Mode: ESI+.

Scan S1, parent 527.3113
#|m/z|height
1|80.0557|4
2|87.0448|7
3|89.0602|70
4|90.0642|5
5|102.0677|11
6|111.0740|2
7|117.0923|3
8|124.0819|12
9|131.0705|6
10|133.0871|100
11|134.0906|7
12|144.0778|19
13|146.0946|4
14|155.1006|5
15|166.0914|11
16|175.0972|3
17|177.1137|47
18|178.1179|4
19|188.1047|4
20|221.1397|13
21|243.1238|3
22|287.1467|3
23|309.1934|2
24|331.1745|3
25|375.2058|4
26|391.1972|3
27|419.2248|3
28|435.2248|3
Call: Fragments with one fitting formula: 131.0705 C6H11O3+, 89.0602 C4H9O2+. Possible markers: 89.0602 (polyethylene glycol unit). Retention 3.9 min.

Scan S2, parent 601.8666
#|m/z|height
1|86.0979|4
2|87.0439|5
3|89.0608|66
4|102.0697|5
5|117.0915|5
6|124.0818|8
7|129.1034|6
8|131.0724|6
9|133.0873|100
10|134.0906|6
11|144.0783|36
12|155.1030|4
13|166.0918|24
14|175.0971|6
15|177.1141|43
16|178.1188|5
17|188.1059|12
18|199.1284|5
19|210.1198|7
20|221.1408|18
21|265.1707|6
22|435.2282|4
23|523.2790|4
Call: Fragments with one fitting formula: 117.0915 C6H13O2+, 87.0439 C4H7O2+. Retention 4.1 min.

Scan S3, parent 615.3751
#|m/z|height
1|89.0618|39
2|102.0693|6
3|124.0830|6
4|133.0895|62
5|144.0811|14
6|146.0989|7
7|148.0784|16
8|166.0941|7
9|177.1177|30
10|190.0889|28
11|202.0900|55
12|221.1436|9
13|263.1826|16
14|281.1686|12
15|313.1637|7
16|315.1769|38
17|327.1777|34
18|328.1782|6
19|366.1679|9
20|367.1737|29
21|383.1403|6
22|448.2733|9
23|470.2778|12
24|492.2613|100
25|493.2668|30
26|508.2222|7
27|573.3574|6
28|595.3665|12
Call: Mass differences fit HF to 595.3665. Fragments with one fitting formula: 144.0811 C10H10N+. Retention 4.1 min.

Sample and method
Species: Homo sapiens
MS platform: maXis
Preparation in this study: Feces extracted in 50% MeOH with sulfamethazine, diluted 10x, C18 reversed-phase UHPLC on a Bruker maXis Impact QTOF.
Run details: extract: 50% methanol; clinical group: HIV infection with opioid and methamphetamine addiction; treatment: no buffer; material: feces; method: C18 RP-UHPLC, Bruker maXis Impact
Dataset: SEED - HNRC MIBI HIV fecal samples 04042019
